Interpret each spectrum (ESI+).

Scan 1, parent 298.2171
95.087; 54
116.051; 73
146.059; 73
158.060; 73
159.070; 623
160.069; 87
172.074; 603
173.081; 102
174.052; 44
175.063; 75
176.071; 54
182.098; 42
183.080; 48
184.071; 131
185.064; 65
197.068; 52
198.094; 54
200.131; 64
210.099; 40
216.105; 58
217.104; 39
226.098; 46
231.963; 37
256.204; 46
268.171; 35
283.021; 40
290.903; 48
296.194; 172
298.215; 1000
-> Best ion formula, uncertain: C20H28NO+. A better scan would help confirm this. tR 265 s.

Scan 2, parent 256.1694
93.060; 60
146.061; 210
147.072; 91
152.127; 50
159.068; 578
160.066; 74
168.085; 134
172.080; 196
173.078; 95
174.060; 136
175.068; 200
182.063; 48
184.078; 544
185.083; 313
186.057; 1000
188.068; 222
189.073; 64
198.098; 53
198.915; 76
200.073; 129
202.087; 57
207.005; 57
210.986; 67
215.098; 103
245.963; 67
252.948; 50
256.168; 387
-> Best ion formula, uncertain: C17H22NO+. Much of the strong signal is not assigned to this ion. tR 257 s.

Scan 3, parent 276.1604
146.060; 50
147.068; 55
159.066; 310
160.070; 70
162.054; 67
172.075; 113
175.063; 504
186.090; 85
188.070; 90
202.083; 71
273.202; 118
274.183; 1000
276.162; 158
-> Best ion formula, uncertain: C16H22NO3+. A better scan would help confirm this. tR 263 s.

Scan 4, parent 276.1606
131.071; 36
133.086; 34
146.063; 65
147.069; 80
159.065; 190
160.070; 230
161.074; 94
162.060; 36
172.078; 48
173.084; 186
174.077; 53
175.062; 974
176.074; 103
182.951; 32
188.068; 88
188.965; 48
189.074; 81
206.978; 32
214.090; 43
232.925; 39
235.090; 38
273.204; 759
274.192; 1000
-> Best ion formula, uncertain: C16H22NO3+. A better scan would help confirm this. Much of the strong signal is not assigned to this ion. tR 274 s.

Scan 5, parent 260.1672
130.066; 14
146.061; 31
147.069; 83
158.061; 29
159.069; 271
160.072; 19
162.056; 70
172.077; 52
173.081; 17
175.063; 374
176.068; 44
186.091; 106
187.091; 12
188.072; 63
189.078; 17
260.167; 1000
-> Probably not a sample metabolite as such: calcium adduct ion, CaC15H26N+. tR 248 s.

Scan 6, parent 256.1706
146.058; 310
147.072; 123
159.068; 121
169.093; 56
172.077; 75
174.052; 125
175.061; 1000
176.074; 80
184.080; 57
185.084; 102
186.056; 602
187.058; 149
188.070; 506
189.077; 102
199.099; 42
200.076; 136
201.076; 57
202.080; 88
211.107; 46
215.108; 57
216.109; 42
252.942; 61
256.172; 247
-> The ion is C17H22NO+. A better scan would help confirm this. Much of the strong signal is not assigned to this ion. tR 251 s.

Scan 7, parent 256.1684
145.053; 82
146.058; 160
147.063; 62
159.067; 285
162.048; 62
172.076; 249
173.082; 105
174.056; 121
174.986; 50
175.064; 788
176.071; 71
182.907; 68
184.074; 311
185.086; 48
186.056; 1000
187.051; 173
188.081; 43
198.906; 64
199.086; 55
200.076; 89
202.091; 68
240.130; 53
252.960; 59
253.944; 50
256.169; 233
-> Probably not a sample metabolite as such: calcium adduct ion, CaC13H28O2+. tR 255 s.

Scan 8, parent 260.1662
146.060; 65 <C9H8NO+>
147.069; 87
175.064; 531
176.066; 67
186.055; 93
187.055; 28
188.071; 133 <C11H10NO2+ (loss of C5H12)>
189.075; 19
200.074; 18
258.152; 72
260.166; 1000 <C16H22NO2+ precursor>
-> C16H22NO2+; most likely C16H21NO2 as [M+H]+. No structure assigned. tR 261 s.
Possible structures for C16H21NO2 [M+H]+ (probability): 2-heptyl-3-hydroxy-4(1H)-Quinolone, CCCCCCCc1nc2ccccc2c(O)c1O (0.39); other (0.61)

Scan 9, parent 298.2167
105.044; 39
120.047; 58
130.059; 24
146.070; 28
158.062; 61 <C10H8NO+>
159.067; 784
160.074; 71 <C10H10NO+>
161.019; 32
161.854; 24
172.077; 294 <C11H10NO+>
173.084; 80
174.055; 27
175.067; 42
176.068; 34
177.050; 43
183.067; 33
184.076; 120 <C12H10NO+>
186.088; 56
187.104; 32
196.071; 30
197.095; 29
198.098; 33
199.103; 61
200.104; 68
210.095; 38
211.098; 65
216.100; 48
224.119; 51
224.262; 42
240.131; 39
249.969; 32
256.199; 30
260.158; 30
282.218; 40
296.199; 118
298.215; 1000 <C20H28NO+ precursor>
-> C20H28NO+; most likely C20H27NO as [M+H]+. No structure assigned. Class: Quinolines and derivatives. tR 269 s.
Possible structures for C20H27NO [M+H]+ (probability): 2-undec-3-enyl-1H-quinolin-4-one, CCCCCCCC=CCCc1cc(=O)c2ccccc2[nH]1 (0.30); 3-ethyl-2-non-1-enyl-1H-quinolin-4-one, CCCCCCCC=Cc1[nH]c2ccccc2c(=O)c1CC (0.07); 4-heptyl-2,3,4,10-tetrahydro-1H-acridin-9-one, CCCCCCCC1CCCc2c1[nH]c1ccccc1c2=O (0.04); other (0.59)

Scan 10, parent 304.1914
130.066; 38
146.051; 32
158.064; 84
159.067; 316
172.073; 48
173.078; 51
174.112; 39
175.063; 122
176.071; 61 <C10H10NO2+>
183.062; 47
184.075; 221
185.083; 74
188.077; 57
197.085; 32
198.093; 88
199.095; 39
210.089; 45
219.996; 32
226.123; 31
241.148; 33
244.187; 31
284.169; 31
286.180; 1000 <C18H24NO2+ (loss of H2O)>
287.184; 149
288.181; 34
304.188; 218 <C18H26NO3+ precursor>
-> Best ion formula, uncertain: C18H26NO3+. tR 240 s.

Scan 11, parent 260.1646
134.066; 11
146.060; 56 <C9H8NO+>
147.068; 101
148.073; 16
158.057; 12
159.063; 44
163.064; 13
173.103; 13
174.052; 31
175.063; 373
176.064; 67
186.051; 67
187.057; 31
188.070; 115 <C11H10NO2+ (loss of C5H12)>
189.073; 20
189.149; 13
203.099; 11
258.150; 43
260.165; 1000 <C16H22NO2+ precursor>
-> C16H22NO2+; most likely C16H21NO2 as [M+H]+. No structure assigned. tR 273 s.
Possible structures for C16H21NO2 [M+H]+ (probability): 2-heptyl-3-hydroxy-4(1H)-Quinolone, CCCCCCCc1nc2ccccc2c(O)c1O (0.38); other (0.62)

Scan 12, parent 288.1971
116.051; 20
130.068; 24
144.044; 22
146.062; 25
158.060; 80 <C10H8NO+>
159.069; 583
160.072; 51
162.055; 149 <C9H8NO2+>
163.058; 26
172.076; 145 <C11H10NO+>
173.081; 47
174.055; 19
175.064; 140
176.067; 42
183.068; 28
184.076; 103
185.080; 37
186.089; 116 <C12H12NO+>
187.092; 27
188.071; 36 <C11H10NO2+>
198.092; 145
199.097; 25
200.106; 24 <C13H14NO+ (loss of C5H12O)>
212.108; 20
226.126; 22
270.188; 34 <C18H24NO+ (loss of H2O)>
286.180; 254
288.198; 1000 <C18H26NO2+ precursor>
-> Best ion formula, uncertain: C18H26NO2+. tR 269 s.

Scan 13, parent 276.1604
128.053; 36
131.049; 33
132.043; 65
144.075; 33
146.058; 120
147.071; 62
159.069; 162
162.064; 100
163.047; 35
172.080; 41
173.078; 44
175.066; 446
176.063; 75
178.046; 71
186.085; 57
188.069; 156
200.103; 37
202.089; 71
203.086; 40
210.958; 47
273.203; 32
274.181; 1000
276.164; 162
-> Best ion formula, uncertain: C16H22NO3+. A better scan would help confirm this. Much of the strong signal is not assigned to this ion. tR 246 s.

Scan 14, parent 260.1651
146.058; 69 <C9H8NO+>
147.068; 102
159.065; 29
175.062; 620
176.066; 47
186.056; 96
188.073; 88
189.079; 46
190.092; 21
258.147; 84
260.165; 1000 <C16H22NO2+ precursor>
-> C16H22NO2+; most likely C16H21NO2 as [M+H]+. No structure assigned. tR 269 s.
Possible structures for C16H21NO2 [M+H]+ (probability): 2-heptyl-3-hydroxy-4(1H)-Quinolone, CCCCCCCc1nc2ccccc2c(O)c1O (0.38); other (0.62)

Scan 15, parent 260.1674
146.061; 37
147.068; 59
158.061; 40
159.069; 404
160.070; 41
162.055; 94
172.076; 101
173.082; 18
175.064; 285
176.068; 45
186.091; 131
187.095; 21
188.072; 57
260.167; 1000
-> Probably not a sample metabolite as such: calcium adduct ion, CaC15H26N+. tR 242 s.

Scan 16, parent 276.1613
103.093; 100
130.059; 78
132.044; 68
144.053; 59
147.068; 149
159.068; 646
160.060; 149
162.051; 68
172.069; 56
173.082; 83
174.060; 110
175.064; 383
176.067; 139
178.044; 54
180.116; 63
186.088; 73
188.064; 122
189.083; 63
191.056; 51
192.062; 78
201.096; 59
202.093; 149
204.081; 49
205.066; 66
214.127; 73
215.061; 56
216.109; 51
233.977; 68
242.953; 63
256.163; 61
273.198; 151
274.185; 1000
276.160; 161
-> Best ion formula, uncertain: C16H22NO3+. A better scan would help confirm this. Much of the strong signal is not assigned to this ion. tR 242 s.

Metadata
Species: Pseudomonas aeruginosa
Acquired on: microTOF LC
Study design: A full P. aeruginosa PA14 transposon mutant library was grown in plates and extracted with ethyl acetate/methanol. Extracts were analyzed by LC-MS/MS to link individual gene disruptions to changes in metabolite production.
Extract: ethyl acetate/methanol
Strain: PA14
Genotype: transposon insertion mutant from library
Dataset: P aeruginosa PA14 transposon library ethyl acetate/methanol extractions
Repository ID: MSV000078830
